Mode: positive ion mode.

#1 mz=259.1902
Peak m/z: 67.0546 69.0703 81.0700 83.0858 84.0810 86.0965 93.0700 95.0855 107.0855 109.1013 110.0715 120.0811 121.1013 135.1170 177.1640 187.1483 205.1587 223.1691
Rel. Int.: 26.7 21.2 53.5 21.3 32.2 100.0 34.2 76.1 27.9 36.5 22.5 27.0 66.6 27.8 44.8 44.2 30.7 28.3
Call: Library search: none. No formula scored well. Losses from the precursor: 2 H2O to 223.1691, 3 H2O to 205.1587. Small ions: 120.0811 C8H10N+, 109.1013 C8H13+, 95.0855 C7H11+, 86.0965 C5H12N+, 84.0810 C5H10N+, 83.0858 C6H11+, 81.0700 C6H9+, 69.0703 C5H9+, 67.0546 C5H7+. Commonly read as 120.0811 (phenylalanine immonium), 86.0965 (leucine or isoleucine immonium), 84.0810 (lysine or pipecolate immonium), though other structures fit. Eluted at 2.8 min.

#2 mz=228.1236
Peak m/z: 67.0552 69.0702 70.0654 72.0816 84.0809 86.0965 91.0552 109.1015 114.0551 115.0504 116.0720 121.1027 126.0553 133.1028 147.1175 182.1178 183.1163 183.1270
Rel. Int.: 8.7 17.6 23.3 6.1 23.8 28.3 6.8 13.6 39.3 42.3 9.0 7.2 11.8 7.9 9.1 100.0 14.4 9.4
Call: Likely formula C11H17NO4 ([M+H]+, ion C11H18NO4+). Eluted at 2.9 min.
Fragment ions: 67.0552 = C5H7+ (loss of C6H11NO4); 69.0702 = C5H9+ (loss of C6H9NO4); 70.0654 = C4H8N+ (loss of C7H10O4); 72.0816 = C4H10N+ (loss of C7H8O4); 84.0809 = C5H10N+ (loss of C6H8O4); 86.0965 = C5H12N+ (loss of C6H6O4); 91.0552 = C7H7+ (loss of C4H11NO4); 109.1015 = C8H13+ (loss of C3H5NO4); 114.0551 = C5H8NO2+ (loss of C6H10O2); 116.0720 = C5H10NO2+ (loss of C6H8O2); 126.0553 = C6H8NO2+ (loss of C5H10O2); 182.1178 = C10H16NO2+ (loss of CH2O2)

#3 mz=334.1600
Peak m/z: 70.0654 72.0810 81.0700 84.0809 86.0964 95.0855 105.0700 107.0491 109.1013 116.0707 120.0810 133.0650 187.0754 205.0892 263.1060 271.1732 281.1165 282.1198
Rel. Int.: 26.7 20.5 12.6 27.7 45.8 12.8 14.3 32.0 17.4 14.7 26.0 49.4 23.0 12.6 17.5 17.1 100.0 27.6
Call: Reads as metal adduct ion. Eluted at 2.9 min.

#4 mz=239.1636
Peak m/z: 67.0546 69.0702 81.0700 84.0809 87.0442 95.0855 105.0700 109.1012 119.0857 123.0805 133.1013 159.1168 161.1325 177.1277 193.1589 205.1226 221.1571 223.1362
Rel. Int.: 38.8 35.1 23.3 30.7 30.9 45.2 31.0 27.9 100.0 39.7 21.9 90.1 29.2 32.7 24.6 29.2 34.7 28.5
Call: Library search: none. No formula scored well. Losses from the precursor: CH2O2 to 193.1589. Small ions: 161.1325 C12H17+, 133.1013 C10H13+, 119.0857 C9H11+, 109.1012 C8H13+, 105.0700 C8H9+, 95.0855 C7H11+, 87.0442 C4H7O2+, 81.0700 C6H9+, 69.0702 C5H9+, 67.0546 C5H7+. Eluted at 2.9 min.

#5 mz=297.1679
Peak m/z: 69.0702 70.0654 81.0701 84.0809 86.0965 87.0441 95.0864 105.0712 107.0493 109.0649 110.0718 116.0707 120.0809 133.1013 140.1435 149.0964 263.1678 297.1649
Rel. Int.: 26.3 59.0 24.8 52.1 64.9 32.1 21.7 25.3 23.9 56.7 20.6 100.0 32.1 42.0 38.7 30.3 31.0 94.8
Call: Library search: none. No formula scored well. Small ions: 140.1435 C9H18N+, 133.1013 C10H13+, 120.0809 C8H10N+, 116.0707 C5H10NO2+, 105.0712 C8H9+, 95.0864 C7H11+, 87.0441 C4H7O2+, 86.0965 C5H12N+, 84.0809 C5H10N+, 81.0701 C6H9+, 70.0654 C4H8N+, 69.0702 C5H9+. Commonly read as 120.0809 (phenylalanine immonium), 86.0965 (leucine or isoleucine immonium), 84.0809 (lysine or pipecolate immonium), though other structures fit. Eluted at 3.0 min.

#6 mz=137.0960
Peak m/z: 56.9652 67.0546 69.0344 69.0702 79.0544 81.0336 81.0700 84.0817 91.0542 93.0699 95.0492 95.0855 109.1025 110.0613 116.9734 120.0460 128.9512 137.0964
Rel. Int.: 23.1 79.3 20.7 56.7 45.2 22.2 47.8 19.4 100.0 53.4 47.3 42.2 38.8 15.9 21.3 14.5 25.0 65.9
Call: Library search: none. No formula scored well. Losses from the precursor: C2H2O to 95.0855, C3H6 to 95.0492, C2H6O to 91.0542, C4H8 to 81.0336. Small ions: 109.1025 C8H13+, 95.0855 C7H11+, 93.0699 C7H9+, 91.0542 C7H7+, 81.0700 C6H9+, 79.0544 C6H7+, 69.0702 C5H9+, 69.0344 C4H5O+, 67.0546 C5H7+. Commonly read as 91.0542 (benzyl or tropylium), though other structures fit. Eluted at 3.0 min.

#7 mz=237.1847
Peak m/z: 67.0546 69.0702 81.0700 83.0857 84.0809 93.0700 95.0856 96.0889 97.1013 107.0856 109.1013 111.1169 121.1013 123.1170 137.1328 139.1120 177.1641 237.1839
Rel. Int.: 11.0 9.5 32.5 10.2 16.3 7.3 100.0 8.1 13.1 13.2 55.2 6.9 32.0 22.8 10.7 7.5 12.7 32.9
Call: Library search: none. No formula scored well. Losses from the precursor: C2H4O2 to 177.1641. Small ions: 137.1328 C10H17+, 123.1170 C9H15+, 111.1169 C8H15+, 109.1013 C8H13+, 107.0856 C8H11+, 97.1013 C7H13+, 95.0856 C7H11+, 93.0700 C7H9+, 83.0857 C6H11+, 81.0700 C6H9+, 69.0702 C5H9+, 67.0546 C5H7+. Eluted at 3.0 min.

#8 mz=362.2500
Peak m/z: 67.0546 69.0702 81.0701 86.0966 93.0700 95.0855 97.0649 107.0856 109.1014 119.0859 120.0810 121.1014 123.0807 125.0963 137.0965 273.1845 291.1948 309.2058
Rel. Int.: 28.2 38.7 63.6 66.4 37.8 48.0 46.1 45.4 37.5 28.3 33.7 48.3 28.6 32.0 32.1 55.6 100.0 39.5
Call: Tentative composition C18H36NO6+. This scan alone may not settle the call. Eluted at 3.1 min.
Fragment ions: 67.0546 = C5H7+; 69.0702 = C5H9+; 81.0701 = C6H9+; 93.0700 = C7H9+; 95.0855 = C7H11+; 97.0649 = C6H9O+; 107.0856 = C8H11+; 109.1014 = C8H13+; 119.0859 = C9H11+; 123.0807 = C8H11O+; 125.0963 = C8H13O+; 137.0965 = C9H13O+; 273.1845 = C18H25O2+ (loss of H11NO4); 291.1948 = C18H27O3+ (loss of H9NO3); 309.2058 = C18H29O4+ (loss of 2 H2O + NH3)

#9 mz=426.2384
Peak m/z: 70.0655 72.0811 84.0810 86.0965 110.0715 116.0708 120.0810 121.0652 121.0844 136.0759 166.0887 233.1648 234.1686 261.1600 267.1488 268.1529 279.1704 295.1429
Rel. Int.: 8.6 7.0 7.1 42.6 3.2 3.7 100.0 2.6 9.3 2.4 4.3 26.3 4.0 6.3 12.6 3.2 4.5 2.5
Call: [M+H]+ of C24H31N3O4; a weak lead is Leu-Phe-Phe, CC(C)CC(N)C(=O)NC(Cc1ccccc1)C(=O)NC(Cc1ccccc1)C(=O)O or something close to it. Likely class: Polypeptides. Eluted at 3.2 min.
Fragment ions: 70.0655 = C4H8N+; 72.0811 = C4H10N+; 84.0810 = C5H10N+; 86.0965 = C5H12N+; 120.0810 = C8H10N+; 233.1648 = C14H21N2O+ (loss of C10H11NO3); 261.1600 = C15H21N2O2+ (loss of C9H11NO2); 267.1488 = C17H19N2O+ (loss of C7H13NO3); 279.1704 = C15H23N2O3+ (loss of C9H9NO)
Structure candidates for C24H31N3O4 [M+H]+, most likely first: 25% Phe-Leu-Phe, CC(C)CC(NC(=O)C(N)Cc1ccccc1)C(=O)NC(Cc1ccccc1)C(=O)O; 14% Leu-Phe-Phe, CC(C)CC(N)C(=O)NC(Cc1ccccc1)C(=O)NC(Cc1ccccc1)C(=O)O; 4% Phe-Phe-Leu, CC(C)CC(NC(=O)C(Cc1ccccc1)NC(=O)C(N)Cc1ccccc1)C(=O)O; 3% Phe-Ile-Phe, CCC(C)C(NC(=O)C(N)Cc1ccccc1)C(=O)NC(Cc1ccccc1)C(=O)O; 54% other

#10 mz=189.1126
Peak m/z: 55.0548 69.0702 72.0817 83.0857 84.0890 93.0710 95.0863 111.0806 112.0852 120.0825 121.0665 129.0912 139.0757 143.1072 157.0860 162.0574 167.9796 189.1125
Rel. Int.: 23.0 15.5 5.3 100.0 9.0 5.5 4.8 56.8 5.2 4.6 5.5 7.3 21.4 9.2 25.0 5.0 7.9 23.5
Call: [M+H]+ of C9H16O4; best candidate, uncertain: Suberic acid monomethyl ester, COC(=O)CCCCCCC(=O)O. Eluted at 3.2 min.
Fragment ions: 55.0548 = C4H7+ (loss of C5H10O4); 69.0702 = C5H9+ (loss of C4H8O4); 83.0857 = C6H11+ (loss of C3H6O4); 93.0710 = C7H9+ (loss of C2H8O4); 95.0863 = C7H11+ (loss of C2H6O4); 111.0806 = C7H11O+ (loss of C2H6O3); 129.0912 = C7H13O2+ (loss of C2H4O2); 139.0757 = C8H11O2+ (loss of CH6O2); 143.1072 = C8H15O2+ (loss of CH2O2); 157.0860 = C8H13O3+ (loss of CH4O); 189.1125 = precursor
Structure candidates for C9H16O4 [M+H]+, most likely first: 55% Suberic acid monomethyl ester, COC(=O)CCCCCCC(=O)O; 10% Azelaic acid, O=C(O)CCCCCCCC(=O)O; 35% other

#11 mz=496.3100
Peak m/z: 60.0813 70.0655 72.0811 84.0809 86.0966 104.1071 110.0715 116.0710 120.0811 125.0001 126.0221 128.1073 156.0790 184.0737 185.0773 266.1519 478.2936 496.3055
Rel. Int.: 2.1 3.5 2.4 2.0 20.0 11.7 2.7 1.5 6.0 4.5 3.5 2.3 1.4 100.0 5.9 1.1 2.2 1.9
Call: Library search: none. No formula scored well. Small ions: 120.0811 C8H10N+, 104.1071 C5H14NO+, 86.0966 C5H12N+. Eluted at 3.2 min.

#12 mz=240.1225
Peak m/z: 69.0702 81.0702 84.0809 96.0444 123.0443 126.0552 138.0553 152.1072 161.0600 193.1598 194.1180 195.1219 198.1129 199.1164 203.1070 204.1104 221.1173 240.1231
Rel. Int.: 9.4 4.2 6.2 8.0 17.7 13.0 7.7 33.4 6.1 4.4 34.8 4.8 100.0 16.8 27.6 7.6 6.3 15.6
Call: Likely formula C12H17NO4 ([M+H]+, ion C12H18NO4+). Eluted at 3.3 min.
Fragment ions: 69.0702 = C5H9+ (loss of C7H9NO4); 81.0702 = C6H9+ (loss of C6H9NO4); 84.0809 = C5H10N+ (loss of C7H8O4); 96.0444 = C5H6NO+ (loss of C7H12O3); 123.0443 = C7H7O2+ (loss of C5H11NO2); 126.0552 = C6H8NO2+ (loss of C6H10O2); 138.0553 = C7H8NO2+ (loss of C5H10O2); 152.1072 = C9H14NO+ (loss of C3H4O3); 161.0600 = C10H9O2+ (loss of C2H9NO2); 194.1180 = C11H16NO2+ (loss of CH2O2); 198.1129 = C10H16NO3+ (loss of C2H2O); 240.1231 = precursor

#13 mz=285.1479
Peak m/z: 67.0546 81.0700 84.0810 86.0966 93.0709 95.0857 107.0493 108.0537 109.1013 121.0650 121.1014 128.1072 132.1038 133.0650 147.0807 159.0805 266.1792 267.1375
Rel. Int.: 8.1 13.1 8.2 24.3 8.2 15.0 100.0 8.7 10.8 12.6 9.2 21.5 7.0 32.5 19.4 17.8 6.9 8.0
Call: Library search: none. Formula candidates: C10H25N2O5S+ (score 0.08, explains 84%). Small ions: 109.1013 C8H13+, 95.0857 C7H11+, 93.0709 C7H9+, 86.0966 C5H12N+, 84.0810 C5H10N+, 81.0700 C6H9+, 67.0546 C5H7+. Commonly read as 86.0966 (leucine or isoleucine immonium), though other structures fit. Eluted at 3.3 min.

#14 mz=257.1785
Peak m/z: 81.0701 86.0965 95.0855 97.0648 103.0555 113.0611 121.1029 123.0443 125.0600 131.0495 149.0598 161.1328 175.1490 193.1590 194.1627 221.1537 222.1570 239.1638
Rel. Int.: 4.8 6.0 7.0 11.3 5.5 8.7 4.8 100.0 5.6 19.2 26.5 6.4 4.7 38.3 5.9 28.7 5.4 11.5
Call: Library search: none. No formula scored well. Small ions: 95.0855 C7H11+, 86.0965 C5H12N+. Eluted at 3.3 min.

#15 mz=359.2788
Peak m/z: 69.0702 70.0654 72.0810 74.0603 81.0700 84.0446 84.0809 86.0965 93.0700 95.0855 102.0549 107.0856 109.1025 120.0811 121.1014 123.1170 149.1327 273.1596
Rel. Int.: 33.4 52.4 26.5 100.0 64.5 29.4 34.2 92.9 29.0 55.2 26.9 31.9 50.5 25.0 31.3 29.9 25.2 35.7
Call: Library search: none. No formula scored well. Small ions: 149.1327 C11H17+, 123.1170 C9H15+, 120.0811 C8H10N+, 109.1025 C8H13+, 107.0856 C8H11+, 102.0549 C4H8NO2+, 95.0855 C7H11+, 93.0700 C7H9+, 86.0965 C5H12N+, 84.0809 C5H10N+, 84.0446 C4H6NO+, 81.0700 C6H9+, 74.0603 C3H8NO+, 72.0810 C4H10N+, 70.0654 C4H8N+, 69.0702 C5H9+. Commonly read as 120.0811 (phenylalanine immonium), 86.0965 (leucine or isoleucine immonium), 84.0809 (lysine or pipecolate immonium), though other structures fit. Eluted at 3.3 min.

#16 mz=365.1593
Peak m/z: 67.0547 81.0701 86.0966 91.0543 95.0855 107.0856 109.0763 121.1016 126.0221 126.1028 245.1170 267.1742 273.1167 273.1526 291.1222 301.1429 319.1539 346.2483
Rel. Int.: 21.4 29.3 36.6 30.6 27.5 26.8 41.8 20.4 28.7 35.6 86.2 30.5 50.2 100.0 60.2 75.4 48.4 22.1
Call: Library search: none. Formula candidates: C20H21N4O3+ (score 0.14, explains 88%). Losses from the precursor: CH2O2 to 319.1539, CH2O2 + H2O to 301.1429. Small ions: 109.0763 C6H9N2+, 107.0856 C8H11+, 95.0855 C7H11+, 91.0543 C7H7+, 86.0966 C5H12N+, 81.0701 C6H9+, 67.0547 C5H7+. Commonly read as 91.0543 (benzyl or tropylium), 86.0966 (leucine or isoleucine immonium), though other structures fit. Eluted at 3.4 min.

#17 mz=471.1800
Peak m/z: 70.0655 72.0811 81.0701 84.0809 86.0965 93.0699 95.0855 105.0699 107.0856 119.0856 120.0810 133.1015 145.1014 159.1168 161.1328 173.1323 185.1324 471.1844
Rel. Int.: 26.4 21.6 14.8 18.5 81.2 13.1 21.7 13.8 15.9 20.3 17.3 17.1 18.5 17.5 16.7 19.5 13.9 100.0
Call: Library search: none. No formula scored well. Small ions: 161.1328 C12H17+, 159.1168 C12H15+, 145.1014 C11H13+, 133.1015 C10H13+, 120.0810 C8H10N+, 119.0856 C9H11+, 107.0856 C8H11+, 105.0699 C8H9+, 95.0855 C7H11+, 93.0699 C7H9+, 86.0965 C5H12N+, 84.0809 C5H10N+, 81.0701 C6H9+, 72.0811 C4H10N+, 70.0655 C4H8N+. Commonly read as 120.0810 (phenylalanine immonium), 86.0965 (leucine or isoleucine immonium), 84.0809 (lysine or pipecolate immonium), though other structures fit. Eluted at 3.4 min.

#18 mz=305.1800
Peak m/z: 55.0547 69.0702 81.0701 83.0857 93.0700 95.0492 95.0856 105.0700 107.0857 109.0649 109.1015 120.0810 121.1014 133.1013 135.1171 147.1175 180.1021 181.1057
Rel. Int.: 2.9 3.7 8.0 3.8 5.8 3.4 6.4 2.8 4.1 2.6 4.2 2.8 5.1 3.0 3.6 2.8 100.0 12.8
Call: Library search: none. No formula scored well. Small ions: 95.0856 C7H11+, 93.0700 C7H9+, 81.0701 C6H9+. Eluted at 3.4 min.

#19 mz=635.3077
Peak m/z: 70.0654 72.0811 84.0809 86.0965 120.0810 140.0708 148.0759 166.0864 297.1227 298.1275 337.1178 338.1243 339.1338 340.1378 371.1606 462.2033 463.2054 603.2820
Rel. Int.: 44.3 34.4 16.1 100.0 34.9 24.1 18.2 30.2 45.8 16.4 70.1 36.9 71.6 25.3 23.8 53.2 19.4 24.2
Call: Likely formula C34H42N4O8 ([M+H]+, ion C34H43N4O8+). Likely class: Tetrapyrroles and derivatives. Eluted at 3.5 min.
Fragment ions: 70.0654 = C4H8N+; 72.0811 = C4H10N+; 84.0809 = C5H10N+; 86.0965 = C5H12N+; 120.0810 = C8H10N+; 140.0708 = C7H10NO2+; 148.0759 = C9H10NO+; 166.0864 = C9H12NO2+; 297.1227 = C17H17N2O3+; 337.1178 = C19H17N2O4+; 338.1243 = C16H20NO7+; 339.1338 = C19H19N2O4+; 371.1606 = C20H23N2O5+; 603.2820 = C33H39N4O7+ (loss of CH4O)
Structure candidates for C34H42N4O8 [M+H]+, most likely first: 12% CCC1=C(C)C(Cc2[nH]c(C3c4[nH]c(CC5NC(=O)C(C)=C5CCO)c(C)c4C(=O)C3C(=O)OC)c(CCC(=O)O)c2C)NC1=O (in silico); 88% other

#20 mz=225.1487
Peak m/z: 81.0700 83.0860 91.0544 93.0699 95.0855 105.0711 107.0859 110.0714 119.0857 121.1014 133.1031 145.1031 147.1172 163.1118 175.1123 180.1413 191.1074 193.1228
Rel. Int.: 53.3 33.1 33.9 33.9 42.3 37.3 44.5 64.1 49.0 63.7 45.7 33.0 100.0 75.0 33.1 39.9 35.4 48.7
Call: Likely formula C13H20O3 ([M+H]+, ion C13H21O3+). Eluted at 3.5 min.
Fragment ions: 81.0700 = C6H9+ (loss of C7H12O3); 83.0860 = C6H11+ (loss of C7H10O3); 91.0544 = C7H7+ (loss of C6H14O3); 93.0699 = C7H9+ (loss of C6H12O3); 95.0855 = C7H11+ (loss of C6H10O3); 105.0711 = C8H9+ (loss of C5H12O3); 107.0859 = C8H11+ (loss of C5H10O3); 119.0857 = C9H11+ (loss of C4H10O3); 147.1172 = C11H15+ (loss of C2H6O3); 163.1118 = C11H15O+ (loss of C2H6O2); 175.1123 = C12H15O+ (loss of CH6O2); 191.1074 = C12H15O2+ (loss of CH6O); 193.1228 = C12H17O2+ (loss of CH4O)

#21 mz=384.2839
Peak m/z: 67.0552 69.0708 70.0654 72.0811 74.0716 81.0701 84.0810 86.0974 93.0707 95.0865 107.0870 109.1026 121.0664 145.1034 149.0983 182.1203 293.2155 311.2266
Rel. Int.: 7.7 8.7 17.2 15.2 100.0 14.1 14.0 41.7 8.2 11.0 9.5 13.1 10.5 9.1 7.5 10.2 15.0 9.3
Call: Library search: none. No formula scored well. Small ions: 109.1026 C8H13+, 95.0865 C7H11+, 93.0707 C7H9+, 86.0974 C5H12N+, 84.0810 C5H10N+, 81.0701 C6H9+, 74.0716 C2H8N3+, 72.0811 C4H10N+, 70.0654 C4H8N+, 69.0708 C5H9+, 67.0552 C5H7+. Commonly read as 86.0974 (leucine or isoleucine immonium), 70.0654 (proline immonium), though other structures fit. Eluted at 3.5 min.

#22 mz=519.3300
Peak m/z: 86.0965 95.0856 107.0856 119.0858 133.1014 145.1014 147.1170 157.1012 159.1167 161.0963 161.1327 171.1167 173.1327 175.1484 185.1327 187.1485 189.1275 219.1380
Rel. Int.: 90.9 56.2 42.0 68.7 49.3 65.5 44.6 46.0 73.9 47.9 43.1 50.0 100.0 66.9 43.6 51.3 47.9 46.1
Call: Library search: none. No formula scored well. Small ions: 173.1327 C13H17+, 161.1327 C12H17+, 159.1167 C12H15+, 157.1012 C12H13+, 147.1170 C11H15+, 145.1014 C11H13+, 133.1014 C10H13+, 119.0858 C9H11+, 107.0856 C8H11+, 95.0856 C7H11+, 86.0965 C5H12N+. Commonly read as 86.0965 (leucine or isoleucine immonium), though other structures fit. Eluted at 3.6 min.

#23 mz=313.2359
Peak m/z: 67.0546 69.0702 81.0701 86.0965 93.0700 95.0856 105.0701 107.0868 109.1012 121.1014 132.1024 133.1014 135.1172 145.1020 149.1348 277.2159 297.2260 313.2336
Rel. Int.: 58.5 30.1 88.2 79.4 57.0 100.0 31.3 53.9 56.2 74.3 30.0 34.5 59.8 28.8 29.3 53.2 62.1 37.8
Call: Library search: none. No formula scored well. Losses from the precursor: 2 H2O to 277.2159. Small ions: 135.1172 C10H15+, 109.1012 C8H13+, 107.0868 C8H11+, 105.0701 C8H9+, 95.0856 C7H11+, 93.0700 C7H9+, 86.0965 C5H12N+, 81.0701 C6H9+, 69.0702 C5H9+, 67.0546 C5H7+. Commonly read as 86.0965 (leucine or isoleucine immonium), though other structures fit. Eluted at 3.6 min.

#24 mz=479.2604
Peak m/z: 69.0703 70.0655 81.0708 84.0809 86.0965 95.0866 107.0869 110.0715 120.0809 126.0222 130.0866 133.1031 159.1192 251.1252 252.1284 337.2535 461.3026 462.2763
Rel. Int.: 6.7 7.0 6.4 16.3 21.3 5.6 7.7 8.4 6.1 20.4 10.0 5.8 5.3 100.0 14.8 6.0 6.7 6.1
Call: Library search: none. No formula scored well. Small ions: 120.0809 C8H10N+, 107.0869 C8H11+, 95.0866 C7H11+, 86.0965 C5H12N+, 84.0809 C5H10N+, 81.0708 C6H9+, 70.0655 C4H8N+, 69.0703 C5H9+. Commonly read as 86.0965 (leucine or isoleucine immonium), 84.0809 (lysine or pipecolate immonium), though other structures fit. Eluted at 3.6 min.

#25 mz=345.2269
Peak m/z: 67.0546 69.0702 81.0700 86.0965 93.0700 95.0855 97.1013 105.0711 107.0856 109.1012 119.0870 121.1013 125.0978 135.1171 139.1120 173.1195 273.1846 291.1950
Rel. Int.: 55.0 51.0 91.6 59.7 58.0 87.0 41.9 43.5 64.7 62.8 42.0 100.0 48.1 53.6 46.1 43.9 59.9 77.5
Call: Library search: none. No formula scored well. Losses from the precursor: 3 H2O to 291.1950. Small ions: 135.1171 C10H15+, 109.1012 C8H13+, 107.0856 C8H11+, 105.0711 C8H9+, 97.1013 C7H13+, 95.0855 C7H11+, 93.0700 C7H9+, 86.0965 C5H12N+, 81.0700 C6H9+, 69.0702 C5H9+, 67.0546 C5H7+. Commonly read as 86.0965 (leucine or isoleucine immonium), though other structures fit. Eluted at 3.6 min.

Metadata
Source: Mus musculus
Mass spectrometer: Q Exactive
Health: obstructive sleep apnea model
Treatment: intermittent hypoxia and hypercapnia
Genotype: Ldlr knockout
Medium: high-fat diet
Material: feces
Method: RPLC positive mode Q Exactive
Time: age 10 weeks
Title: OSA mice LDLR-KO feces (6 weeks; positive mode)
